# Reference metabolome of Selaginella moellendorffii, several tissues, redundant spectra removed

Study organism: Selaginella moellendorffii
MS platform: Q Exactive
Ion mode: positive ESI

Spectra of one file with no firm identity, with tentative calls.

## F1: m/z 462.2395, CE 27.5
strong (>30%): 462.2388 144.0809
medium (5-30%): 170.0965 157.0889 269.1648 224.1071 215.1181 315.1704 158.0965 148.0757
Best ion formula, uncertain: C27H32N3O4+.

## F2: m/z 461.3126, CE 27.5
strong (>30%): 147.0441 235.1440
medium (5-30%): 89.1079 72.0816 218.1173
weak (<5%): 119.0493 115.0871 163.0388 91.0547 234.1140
Small ions: 89.1079 C4H13N2+. Formula candidates: C25H41N4O4+ (score 0.62, explains 83%). The first would be C25H40N4O4 as [M+H]+. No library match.

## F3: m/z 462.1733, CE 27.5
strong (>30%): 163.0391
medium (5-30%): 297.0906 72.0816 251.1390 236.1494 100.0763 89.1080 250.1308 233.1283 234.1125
Small ions: 100.0763 C5H10NO+, 89.1080 C4H13N2+. Formula candidates: C19H32N3O6S2+ (score 0.26, explains 76%). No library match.

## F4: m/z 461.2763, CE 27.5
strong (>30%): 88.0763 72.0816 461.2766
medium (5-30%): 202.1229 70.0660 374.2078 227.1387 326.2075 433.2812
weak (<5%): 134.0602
Best ion formula, uncertain: C24H37N4O5+.

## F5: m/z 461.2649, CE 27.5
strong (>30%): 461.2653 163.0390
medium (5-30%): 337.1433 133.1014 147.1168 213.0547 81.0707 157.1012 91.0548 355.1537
Small ions: 157.1012 C12H13+, 147.1168 C11H15+, 133.1014 C10H13+, 91.0548 C7H7+. Often a marker: 91.0548 (benzyl or tropylium); isomers are possible. Formula candidates: C25H37N2O6+ (score 0.36, explains 79%). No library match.

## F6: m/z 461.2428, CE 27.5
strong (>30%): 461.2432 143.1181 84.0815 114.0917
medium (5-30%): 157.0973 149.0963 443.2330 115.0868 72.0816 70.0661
Precursor loses H2O to 443.2330. Small ions: 157.0973 C7H13N2O2+, 149.0963 C10H13O+, 143.1181 C7H15N2O+, 114.0917 C6H12NO+, 84.0815 C5H10N+. Often a marker: 84.0815 (lysine or pipecolate immonium); isomers are possible. Formula candidates: C28H33N2O4+ (score 0.57, explains 79%); C20H37N4O6S+ (score 0.36, explains 85%). The first would be C28H32N2O4 as [M+H]+. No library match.

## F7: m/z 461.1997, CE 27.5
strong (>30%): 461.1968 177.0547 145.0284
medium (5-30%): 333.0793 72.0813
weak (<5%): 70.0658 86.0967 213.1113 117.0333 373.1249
Small ions: 86.0967 C5H12N+, 72.0813 C4H10N+, 70.0658 C4H8N+. Formula: undetermined. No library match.

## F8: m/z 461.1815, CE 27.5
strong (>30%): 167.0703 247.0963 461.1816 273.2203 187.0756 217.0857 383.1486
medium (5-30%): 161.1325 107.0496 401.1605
Precursor loses C2H4O2 to 401.1605. Likely formula C24H28O9 ([M+H]+, ion C24H29O9+).

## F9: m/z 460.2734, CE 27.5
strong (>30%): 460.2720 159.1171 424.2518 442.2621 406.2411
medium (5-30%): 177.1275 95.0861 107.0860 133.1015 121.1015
Precursor loses 2 H2O to 424.2518, 3 H2O to 406.2411. Best ion formula, uncertain: C23H42NO6S+.

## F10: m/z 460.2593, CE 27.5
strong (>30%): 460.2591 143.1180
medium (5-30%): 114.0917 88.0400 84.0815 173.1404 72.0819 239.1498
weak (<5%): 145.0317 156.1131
Small ions: 156.1131 C7H14N3O+, 143.1180 C7H15N2O+, 114.0917 C6H12NO+, 88.0400 C3H6NO2+. Formula: undetermined. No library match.

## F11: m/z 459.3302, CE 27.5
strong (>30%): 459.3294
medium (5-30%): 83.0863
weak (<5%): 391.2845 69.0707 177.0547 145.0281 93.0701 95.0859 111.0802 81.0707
Small ions: 111.0802 C7H11O+, 95.0859 C7H11+, 93.0701 C7H9+. Formula: undetermined. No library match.

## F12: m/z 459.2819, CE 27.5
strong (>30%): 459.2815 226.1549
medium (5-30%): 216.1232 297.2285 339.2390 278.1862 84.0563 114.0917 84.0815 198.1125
Precursor loses C6H10O5 to 297.2285. Small ions: 114.0917 C6H12NO+. Formula candidates: C21H39N4O7+ (score 0.30, explains 86%). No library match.

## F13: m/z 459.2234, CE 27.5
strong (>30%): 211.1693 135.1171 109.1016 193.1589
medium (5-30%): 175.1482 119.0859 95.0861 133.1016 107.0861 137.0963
Precursor loses C12H20O10 to 135.1171. [M+H]+ of C22H34O10; a weak lead is CC1=CC(=O)CC(C)(C)C1CCC(C)OC1OC(COC(=O)CC(=O)O)C(O)C(O)C1O or something close to it. Likely class: Fatty Acyls.
Chance of each structure for C22H34O10 [M+H]+: CC1=CC(=O)CC(C)(C)C1CCC(C)OC1OC(COC(=O)CC(=O)O)C(O)C(O)C1O (0.69) | not listed (0.31)

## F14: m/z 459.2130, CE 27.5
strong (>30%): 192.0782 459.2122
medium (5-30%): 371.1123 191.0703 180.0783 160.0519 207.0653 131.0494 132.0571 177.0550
Best ion formula, uncertain: C24H31N2O7+.

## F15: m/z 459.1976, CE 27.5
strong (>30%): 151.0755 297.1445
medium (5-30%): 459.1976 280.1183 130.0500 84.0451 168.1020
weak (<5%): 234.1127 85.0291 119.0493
Precursor loses C6H10O5 to 297.1445. Small ions: 130.0500 C5H8NO3+. Formula candidates: C20H31N2O10+ (score 0.70, explains 90%). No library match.
